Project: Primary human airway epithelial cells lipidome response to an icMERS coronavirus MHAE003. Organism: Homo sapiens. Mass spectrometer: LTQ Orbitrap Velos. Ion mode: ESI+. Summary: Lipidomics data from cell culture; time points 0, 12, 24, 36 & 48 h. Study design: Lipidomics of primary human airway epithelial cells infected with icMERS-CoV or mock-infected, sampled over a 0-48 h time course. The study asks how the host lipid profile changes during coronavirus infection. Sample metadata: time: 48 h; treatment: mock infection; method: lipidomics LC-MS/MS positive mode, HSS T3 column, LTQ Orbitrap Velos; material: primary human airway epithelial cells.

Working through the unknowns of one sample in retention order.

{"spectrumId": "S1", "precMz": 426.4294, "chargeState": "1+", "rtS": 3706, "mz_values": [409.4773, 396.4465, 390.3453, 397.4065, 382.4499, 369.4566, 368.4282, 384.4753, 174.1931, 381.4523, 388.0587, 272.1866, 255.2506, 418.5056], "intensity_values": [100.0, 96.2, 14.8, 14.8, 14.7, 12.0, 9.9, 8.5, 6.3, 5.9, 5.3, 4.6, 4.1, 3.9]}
Ion formula C27H56NO2+; adduct and structure open. This scan alone may not settle the call. Some main peaks are unassigned, so the spectrum may be mixed.

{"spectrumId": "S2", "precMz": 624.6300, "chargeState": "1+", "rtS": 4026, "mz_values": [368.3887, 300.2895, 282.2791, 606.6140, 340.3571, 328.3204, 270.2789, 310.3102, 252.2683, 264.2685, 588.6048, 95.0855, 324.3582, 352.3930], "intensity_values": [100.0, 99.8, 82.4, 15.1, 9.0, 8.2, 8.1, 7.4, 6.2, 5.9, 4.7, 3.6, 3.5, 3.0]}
Probably Cer 40:0;O2, C40H81NO3, as [M+H]+. Confidence 0.89.
Annotated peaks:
252.2683 C17H34N+
264.2685 C18H34N+
270.2789 C17H36NO+
282.2791 C18H36NO+
300.2895 C18H38NO2+
310.3102 C20H40NO+
328.3204 C20H42NO2+
340.3571 C22H46NO+
368.3887 C24H50NO+
588.6048 C40H78NO+ (2 H2O lost)

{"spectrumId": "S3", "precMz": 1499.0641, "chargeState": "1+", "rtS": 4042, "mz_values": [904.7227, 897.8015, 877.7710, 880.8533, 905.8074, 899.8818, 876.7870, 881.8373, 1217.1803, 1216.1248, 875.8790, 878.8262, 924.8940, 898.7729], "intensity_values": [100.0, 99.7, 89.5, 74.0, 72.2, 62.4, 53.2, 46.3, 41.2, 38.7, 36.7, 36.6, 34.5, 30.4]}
Best ion formula, uncertain: C83H154NO17P2+. Some main peaks are unassigned, so the spectrum may be mixed.

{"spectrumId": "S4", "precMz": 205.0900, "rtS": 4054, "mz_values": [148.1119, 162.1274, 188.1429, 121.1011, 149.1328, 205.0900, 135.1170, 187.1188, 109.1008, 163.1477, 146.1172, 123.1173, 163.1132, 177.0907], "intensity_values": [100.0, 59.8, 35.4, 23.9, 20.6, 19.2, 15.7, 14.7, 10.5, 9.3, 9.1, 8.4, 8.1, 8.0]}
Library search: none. Formula: undetermined. By mass alone: 123.1173 C9H15+, 109.1008 C8H13+.

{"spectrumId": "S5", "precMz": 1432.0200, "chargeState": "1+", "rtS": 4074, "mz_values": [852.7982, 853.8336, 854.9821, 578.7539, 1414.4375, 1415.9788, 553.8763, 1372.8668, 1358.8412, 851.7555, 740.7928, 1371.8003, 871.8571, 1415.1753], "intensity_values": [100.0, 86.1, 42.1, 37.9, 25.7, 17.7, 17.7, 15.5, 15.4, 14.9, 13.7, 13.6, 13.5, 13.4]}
Best ion formula, uncertain: C77H150NaO17P2+. Some main peaks are unassigned, so the spectrum may be mixed.

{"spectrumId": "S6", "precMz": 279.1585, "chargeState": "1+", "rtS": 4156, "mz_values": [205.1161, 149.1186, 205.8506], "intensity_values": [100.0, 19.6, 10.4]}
Best ion formula, uncertain: C16H23O4+. Some main peaks are unassigned, so the spectrum may be mixed.

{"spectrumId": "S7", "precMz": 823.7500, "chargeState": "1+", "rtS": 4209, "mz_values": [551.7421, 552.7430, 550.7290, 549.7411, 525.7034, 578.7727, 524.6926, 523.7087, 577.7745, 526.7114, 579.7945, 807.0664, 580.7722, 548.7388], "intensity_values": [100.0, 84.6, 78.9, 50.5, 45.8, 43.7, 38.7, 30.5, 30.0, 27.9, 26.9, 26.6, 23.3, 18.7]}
Best ion formula, uncertain: C50H99N2O6+. This ion alone may not settle the call.

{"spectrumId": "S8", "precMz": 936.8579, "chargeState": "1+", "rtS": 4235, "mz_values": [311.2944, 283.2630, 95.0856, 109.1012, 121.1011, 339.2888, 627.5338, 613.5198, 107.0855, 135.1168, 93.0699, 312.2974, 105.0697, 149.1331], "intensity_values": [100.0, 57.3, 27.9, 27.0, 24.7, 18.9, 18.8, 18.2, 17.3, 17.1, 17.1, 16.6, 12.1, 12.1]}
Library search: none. Formula: undetermined. By mass alone: 149.1331 C11H17+, 135.1168 C10H15+, 121.1011 C9H13+, 109.1012 C8H13+, 107.0855 C8H11+, 105.0697 C8H9+, 95.0856 C7H11+, 93.0699 C7H9+.

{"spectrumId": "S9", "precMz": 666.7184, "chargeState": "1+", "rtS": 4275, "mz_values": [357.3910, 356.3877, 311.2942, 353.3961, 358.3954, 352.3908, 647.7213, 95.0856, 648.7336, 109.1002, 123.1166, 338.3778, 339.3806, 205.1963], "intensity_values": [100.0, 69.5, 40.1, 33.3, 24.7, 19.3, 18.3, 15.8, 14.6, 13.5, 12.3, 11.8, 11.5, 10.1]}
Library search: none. Formula: undetermined. By mass alone: 123.1166 C9H15+, 95.0856 C7H11+.

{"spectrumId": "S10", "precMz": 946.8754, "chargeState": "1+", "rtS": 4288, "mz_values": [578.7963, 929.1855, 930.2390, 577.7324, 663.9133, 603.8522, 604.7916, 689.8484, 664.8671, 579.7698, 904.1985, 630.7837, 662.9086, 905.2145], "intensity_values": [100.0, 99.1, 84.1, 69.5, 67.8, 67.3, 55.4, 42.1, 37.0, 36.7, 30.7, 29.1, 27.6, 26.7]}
Best ion formula, uncertain: C60H116NO6+.

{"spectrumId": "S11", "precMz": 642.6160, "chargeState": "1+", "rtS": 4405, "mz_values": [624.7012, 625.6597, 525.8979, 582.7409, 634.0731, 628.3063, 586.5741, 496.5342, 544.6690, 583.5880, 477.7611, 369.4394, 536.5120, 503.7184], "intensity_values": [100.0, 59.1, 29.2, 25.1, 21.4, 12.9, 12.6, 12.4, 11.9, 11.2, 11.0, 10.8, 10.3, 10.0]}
Best ion formula, uncertain: C43H80NO2+.

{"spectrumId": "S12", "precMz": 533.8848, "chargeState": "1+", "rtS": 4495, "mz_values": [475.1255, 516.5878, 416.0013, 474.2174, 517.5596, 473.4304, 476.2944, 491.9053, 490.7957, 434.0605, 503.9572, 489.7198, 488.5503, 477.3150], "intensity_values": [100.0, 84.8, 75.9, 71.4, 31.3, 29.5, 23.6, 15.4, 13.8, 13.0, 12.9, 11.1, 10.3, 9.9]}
Likely inorganic or metal-containing ion. This scan alone may not settle the call. Confidence 0.55.

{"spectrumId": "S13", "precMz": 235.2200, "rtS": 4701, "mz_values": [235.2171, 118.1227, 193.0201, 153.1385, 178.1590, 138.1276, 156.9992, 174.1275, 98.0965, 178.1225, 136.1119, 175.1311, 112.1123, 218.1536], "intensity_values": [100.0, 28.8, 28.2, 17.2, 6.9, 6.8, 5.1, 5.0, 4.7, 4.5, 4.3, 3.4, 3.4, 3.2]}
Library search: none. Formula: undetermined.

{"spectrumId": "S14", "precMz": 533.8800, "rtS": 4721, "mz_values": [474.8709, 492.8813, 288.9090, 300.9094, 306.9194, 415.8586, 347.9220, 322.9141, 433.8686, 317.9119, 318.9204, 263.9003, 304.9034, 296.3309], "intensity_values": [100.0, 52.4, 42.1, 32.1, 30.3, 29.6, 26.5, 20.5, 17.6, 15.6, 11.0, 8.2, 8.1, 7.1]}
Likely inorganic or metal-containing ion. Confidence 0.80.

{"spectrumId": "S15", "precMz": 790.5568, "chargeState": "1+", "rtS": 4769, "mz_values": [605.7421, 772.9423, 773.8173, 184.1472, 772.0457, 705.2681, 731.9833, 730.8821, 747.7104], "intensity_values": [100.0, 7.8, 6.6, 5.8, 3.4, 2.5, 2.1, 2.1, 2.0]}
Ion formula C42H81NO10P+; adduct and structure open. This scan alone may not settle the call.
